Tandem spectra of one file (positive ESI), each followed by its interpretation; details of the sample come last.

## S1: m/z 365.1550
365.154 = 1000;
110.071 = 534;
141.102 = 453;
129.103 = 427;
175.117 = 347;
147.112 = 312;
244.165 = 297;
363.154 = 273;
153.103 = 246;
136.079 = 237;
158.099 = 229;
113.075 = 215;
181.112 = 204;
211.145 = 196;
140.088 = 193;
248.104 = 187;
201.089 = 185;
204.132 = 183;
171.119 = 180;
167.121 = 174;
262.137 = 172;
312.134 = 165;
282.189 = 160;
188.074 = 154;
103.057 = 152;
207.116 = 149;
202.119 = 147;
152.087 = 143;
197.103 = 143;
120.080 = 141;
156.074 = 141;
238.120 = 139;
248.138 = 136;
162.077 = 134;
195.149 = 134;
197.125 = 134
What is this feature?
Losses from the precursor: C8H13NO5 to 162.077. By mass alone: 153.103 C8H13N2O+, 147.112 C6H15N2O2+. tR 2.7 min.

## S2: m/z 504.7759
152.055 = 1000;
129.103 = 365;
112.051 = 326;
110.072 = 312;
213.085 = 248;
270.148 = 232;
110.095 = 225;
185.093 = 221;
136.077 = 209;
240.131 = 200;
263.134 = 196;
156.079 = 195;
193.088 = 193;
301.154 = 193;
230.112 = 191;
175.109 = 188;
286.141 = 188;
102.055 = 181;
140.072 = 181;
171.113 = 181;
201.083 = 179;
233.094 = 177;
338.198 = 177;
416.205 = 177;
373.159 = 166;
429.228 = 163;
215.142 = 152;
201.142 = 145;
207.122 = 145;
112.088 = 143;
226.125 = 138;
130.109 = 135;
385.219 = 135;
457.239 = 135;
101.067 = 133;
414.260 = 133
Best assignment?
By mass alone: 102.055 C4H8NO2+. tR 2.6 min.

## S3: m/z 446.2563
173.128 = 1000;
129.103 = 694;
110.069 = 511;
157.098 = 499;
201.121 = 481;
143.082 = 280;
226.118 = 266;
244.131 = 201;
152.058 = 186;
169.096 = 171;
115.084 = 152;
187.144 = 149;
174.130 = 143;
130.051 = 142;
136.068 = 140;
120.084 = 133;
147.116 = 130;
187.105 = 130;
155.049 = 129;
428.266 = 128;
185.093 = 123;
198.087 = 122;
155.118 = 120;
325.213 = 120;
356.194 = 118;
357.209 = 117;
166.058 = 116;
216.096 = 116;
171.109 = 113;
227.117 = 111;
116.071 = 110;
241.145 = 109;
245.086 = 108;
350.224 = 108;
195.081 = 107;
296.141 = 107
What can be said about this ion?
By mass alone: 147.116 C11H15+, 116.071 C5H10NO2+. tR 2.8 min.

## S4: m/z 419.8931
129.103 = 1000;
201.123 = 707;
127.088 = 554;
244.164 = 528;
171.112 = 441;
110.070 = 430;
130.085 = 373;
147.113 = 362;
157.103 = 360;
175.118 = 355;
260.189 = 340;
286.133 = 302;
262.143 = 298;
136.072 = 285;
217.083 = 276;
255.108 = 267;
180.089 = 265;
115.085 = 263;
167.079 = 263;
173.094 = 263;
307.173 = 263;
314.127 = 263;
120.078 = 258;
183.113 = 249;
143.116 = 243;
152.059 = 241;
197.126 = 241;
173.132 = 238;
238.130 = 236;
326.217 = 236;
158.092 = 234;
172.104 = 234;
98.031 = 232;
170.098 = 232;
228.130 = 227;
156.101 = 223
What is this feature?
By mass alone: 173.132 C13H17+, 127.088 C6H11N2O+, 115.085 C5H11N2O+. tR 2.8 min.

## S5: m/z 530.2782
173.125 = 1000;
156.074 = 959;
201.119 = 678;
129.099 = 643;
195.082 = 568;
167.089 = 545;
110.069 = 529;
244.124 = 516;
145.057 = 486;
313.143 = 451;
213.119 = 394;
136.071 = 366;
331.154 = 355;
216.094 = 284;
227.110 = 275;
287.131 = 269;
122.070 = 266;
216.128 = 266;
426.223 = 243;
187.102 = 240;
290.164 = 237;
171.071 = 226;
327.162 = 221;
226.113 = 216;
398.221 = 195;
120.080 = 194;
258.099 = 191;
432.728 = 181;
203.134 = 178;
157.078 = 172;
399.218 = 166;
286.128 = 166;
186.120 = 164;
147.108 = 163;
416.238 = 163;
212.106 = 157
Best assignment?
Tentative composition C26H44NO8S+. This spectrum alone may not be enough to confirm it. tR 2.9 min.
Assigned peaks: 167.089: C10H15S+; 195.082: C11H15OS+; 212.106: C14H14NO+; 227.110: C12H19O2S+; 258.099: C8H20NO6S+; 287.131: C14H23O4S+; 327.162: C17H27O4S+; 331.154: C16H27O5S+; 398.221: C17H36NO7S+

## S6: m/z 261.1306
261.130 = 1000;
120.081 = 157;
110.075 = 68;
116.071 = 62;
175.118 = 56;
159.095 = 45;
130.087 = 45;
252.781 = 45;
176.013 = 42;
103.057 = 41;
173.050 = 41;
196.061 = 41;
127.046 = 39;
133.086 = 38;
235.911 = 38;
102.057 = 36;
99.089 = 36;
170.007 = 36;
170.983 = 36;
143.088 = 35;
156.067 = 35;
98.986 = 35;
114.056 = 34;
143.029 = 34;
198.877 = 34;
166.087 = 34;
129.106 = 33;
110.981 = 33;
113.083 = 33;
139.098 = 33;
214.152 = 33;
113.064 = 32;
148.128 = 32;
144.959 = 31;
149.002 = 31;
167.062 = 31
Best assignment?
By mass alone: 116.071 C5H10NO2+, 114.056 C5H8NO2+. tR 0.6 min.

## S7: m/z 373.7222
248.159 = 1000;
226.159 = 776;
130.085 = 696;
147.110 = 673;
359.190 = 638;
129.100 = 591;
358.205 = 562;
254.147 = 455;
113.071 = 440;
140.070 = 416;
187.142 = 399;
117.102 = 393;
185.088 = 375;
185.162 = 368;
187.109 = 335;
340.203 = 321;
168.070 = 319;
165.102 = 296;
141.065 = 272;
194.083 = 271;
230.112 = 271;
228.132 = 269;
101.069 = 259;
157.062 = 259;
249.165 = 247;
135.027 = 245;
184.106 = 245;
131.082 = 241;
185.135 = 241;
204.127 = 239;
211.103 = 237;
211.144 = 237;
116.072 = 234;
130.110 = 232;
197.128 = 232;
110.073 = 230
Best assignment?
By mass alone: 117.102 C5H13N2O+, 113.071 C5H9N2O+. tR 0.8 min.

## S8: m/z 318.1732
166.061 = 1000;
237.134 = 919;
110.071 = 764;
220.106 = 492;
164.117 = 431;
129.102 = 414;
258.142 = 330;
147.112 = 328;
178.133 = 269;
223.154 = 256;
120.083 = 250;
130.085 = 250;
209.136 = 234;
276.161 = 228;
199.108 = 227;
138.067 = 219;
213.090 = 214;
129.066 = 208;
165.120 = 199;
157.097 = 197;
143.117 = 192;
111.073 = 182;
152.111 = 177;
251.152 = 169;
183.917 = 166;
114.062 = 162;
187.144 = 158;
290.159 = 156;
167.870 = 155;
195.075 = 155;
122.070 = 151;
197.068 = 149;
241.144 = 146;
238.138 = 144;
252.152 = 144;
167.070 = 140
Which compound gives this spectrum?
By mass alone: 147.112 C6H15N2O2+. tR 1.5 min.

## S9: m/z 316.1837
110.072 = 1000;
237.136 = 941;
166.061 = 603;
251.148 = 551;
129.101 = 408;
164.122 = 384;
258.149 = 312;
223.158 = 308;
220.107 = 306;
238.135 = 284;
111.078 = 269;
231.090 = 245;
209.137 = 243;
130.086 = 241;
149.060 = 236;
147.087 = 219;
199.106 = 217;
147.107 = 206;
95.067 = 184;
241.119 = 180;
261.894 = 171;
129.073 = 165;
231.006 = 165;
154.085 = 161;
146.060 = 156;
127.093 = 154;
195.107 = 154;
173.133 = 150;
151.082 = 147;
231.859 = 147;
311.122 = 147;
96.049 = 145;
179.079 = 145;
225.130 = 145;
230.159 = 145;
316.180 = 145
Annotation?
Tentative composition C14H26N3O5+. This spectrum alone may not be enough to confirm it. tR 1.3 min.
Assigned peaks: 110.072: C5H8N3+; 130.086: C6H12NO2+; 146.060: C9H8NO+; 149.060: C9H9O2+; 166.061: C7H8N3O2+; 173.133: C13H17+; 220.107: C11H14N3O2+ loss of C3H12O3; 241.119: C11H17N2O4+ loss of C3H9NO

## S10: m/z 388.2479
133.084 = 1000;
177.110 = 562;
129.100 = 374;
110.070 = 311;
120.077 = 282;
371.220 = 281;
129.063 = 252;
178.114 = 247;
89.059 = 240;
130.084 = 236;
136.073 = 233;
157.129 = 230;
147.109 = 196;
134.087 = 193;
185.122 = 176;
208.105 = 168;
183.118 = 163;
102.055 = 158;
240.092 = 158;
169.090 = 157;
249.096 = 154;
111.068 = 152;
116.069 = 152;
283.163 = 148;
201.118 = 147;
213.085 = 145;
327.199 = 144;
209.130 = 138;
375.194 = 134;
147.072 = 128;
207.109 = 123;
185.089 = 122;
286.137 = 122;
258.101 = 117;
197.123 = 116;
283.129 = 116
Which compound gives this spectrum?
Losses from the precursor: NH3 to 371.220. By mass alone: 102.055 C4H8NO2+, 89.059 C4H9O2+. Commonly read as 89.059 (polyethylene glycol unit), though other structures fit. tR 2.9 min.

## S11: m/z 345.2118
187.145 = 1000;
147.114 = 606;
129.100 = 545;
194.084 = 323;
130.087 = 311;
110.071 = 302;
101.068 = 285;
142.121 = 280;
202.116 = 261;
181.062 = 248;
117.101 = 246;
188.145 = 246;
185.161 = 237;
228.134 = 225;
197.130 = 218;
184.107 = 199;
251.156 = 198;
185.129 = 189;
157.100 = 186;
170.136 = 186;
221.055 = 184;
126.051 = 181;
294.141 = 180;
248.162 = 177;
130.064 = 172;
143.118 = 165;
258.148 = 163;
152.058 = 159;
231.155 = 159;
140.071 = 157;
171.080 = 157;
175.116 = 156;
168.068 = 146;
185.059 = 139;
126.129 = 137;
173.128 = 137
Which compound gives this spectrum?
Tentative composition C15H29N4O5+. This spectrum alone may not be enough to confirm it. tR 0.7 min.
Assigned peaks: 110.071: C5H8N3+; 117.101: C5H13N2O+; 130.064: C9H8N+; 130.087: C6H12NO2+; 140.071: C7H10NO2+; 143.118: C7H15N2O+; 147.114: C6H15N2O2+; 157.100: C12H13+; 171.080: C12H11O+; 173.128: C8H17N2O2+; 181.062: C8H9N2O3+; 184.107: C8H14N3O2+; 185.059: C12H9O2+; 185.129: C9H17N2O2+; 187.145: C9H19N2O2+; 197.130: C10H17N2O2+; 228.134: C10H18N3O3+
Possible structures for C15H28N4O5 [M+H]+ (probability): Val-Gln-Val, CC(C)C(N)C(=O)NC(CCC(N)=O)C(=O)NC(C(=O)O)C(C)C, p=26%; none of these, p=74%

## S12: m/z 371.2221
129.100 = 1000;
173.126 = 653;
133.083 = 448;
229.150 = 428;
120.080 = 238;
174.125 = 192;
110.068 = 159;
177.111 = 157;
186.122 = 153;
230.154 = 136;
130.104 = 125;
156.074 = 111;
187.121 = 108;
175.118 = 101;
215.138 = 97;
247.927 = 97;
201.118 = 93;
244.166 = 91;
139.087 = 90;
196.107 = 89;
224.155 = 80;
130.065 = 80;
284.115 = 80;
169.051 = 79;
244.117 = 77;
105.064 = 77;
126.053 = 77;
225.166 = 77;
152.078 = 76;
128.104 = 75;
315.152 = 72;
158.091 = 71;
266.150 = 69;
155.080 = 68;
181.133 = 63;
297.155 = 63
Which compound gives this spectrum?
By mass alone: 130.065 C9H8N+. tR 2.9 min.

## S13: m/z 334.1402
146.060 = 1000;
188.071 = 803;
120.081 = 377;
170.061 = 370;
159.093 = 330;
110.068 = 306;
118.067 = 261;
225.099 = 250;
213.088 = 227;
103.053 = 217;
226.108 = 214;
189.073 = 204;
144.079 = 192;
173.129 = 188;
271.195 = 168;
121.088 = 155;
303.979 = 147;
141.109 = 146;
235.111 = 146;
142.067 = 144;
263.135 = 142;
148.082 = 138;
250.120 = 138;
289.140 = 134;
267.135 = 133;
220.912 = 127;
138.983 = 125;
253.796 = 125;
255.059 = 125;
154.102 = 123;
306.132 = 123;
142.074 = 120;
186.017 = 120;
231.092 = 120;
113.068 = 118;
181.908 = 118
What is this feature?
Likely Golotimod, NC(CCC(=O)NC(Cc1c[nH]c2ccccc12)C(=O)O)C(=O)O or a close isomer (C16H19N3O5, [M+H]+). Likely class: Carboxylic acids and derivatives. tR 2.4 min.
Assigned peaks: 103.053: C8H7+; 146.060: C9H8NO+; 159.093: C10H11N2+; 170.061: C11H8NO+; 188.071: C11H10NO2+; 213.088: C9H13N2O4+; 226.108: C11H16NO4+; 267.135: C13H19N2O4+ loss of C3HNO
Possible structures for C16H19N3O5 [M+H]+ (probability): Golotimod, NC(CCC(=O)NC(Cc1c[nH]c2ccccc12)C(=O)O)C(=O)O, p=28%; O=C(CCCC(=O)NC(Cc1c[nH]c2ccccc12)C(=O)O)NO, p=12%; none of these, p=60%

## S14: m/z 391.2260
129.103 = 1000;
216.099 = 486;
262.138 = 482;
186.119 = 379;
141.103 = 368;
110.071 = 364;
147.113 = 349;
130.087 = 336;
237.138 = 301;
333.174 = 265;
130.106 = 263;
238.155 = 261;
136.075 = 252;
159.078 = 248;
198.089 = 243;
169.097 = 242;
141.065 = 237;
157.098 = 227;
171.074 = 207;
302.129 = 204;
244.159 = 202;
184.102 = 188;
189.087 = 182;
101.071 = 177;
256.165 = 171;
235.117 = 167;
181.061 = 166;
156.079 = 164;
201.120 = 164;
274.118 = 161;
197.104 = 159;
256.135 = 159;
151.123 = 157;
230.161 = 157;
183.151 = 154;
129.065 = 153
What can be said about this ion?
By mass alone: 151.123 C9H15N2+, 141.103 C7H13N2O+, 101.071 C4H9N2O+. tR 2.7 min.

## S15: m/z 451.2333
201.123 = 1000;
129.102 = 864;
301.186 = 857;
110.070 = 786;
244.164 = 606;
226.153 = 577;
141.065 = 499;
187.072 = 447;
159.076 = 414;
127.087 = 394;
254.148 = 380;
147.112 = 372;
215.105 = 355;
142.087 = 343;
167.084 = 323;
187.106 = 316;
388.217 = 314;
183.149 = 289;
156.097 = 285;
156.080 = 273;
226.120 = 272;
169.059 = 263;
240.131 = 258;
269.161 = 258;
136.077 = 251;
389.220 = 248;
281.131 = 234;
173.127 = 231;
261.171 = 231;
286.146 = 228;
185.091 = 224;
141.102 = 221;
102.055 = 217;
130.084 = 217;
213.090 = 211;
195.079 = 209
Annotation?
Tentative formulas, best first: C25H31N4O4+, score 0.18. By mass alone: 147.112 C6H15N2O2+, 142.087 C7H12NO2+, 127.087 C6H11N2O+, 102.055 C4H8NO2+. tR 2.7 min.

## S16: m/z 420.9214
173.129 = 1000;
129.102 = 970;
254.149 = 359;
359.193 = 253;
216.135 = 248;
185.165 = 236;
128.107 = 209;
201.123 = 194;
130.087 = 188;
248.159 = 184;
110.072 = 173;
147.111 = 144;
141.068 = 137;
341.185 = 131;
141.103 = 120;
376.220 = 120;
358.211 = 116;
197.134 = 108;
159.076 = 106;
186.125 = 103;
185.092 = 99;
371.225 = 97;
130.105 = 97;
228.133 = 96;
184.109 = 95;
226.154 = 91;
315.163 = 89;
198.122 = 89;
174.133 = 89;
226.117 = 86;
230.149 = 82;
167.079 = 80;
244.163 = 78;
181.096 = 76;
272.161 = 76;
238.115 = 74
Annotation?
By mass alone: 147.111 C6H15N2O2+, 141.103 C7H13N2O+, 130.087 C6H12NO2+. tR 3.1 min.

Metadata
Organism: Homo sapiens
Mass spectrometer: maXis
Preparation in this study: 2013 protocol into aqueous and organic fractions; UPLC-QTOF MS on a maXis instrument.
Method: aqueous extract, maXis
Material: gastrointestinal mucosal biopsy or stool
Study: Human dataset
Accession: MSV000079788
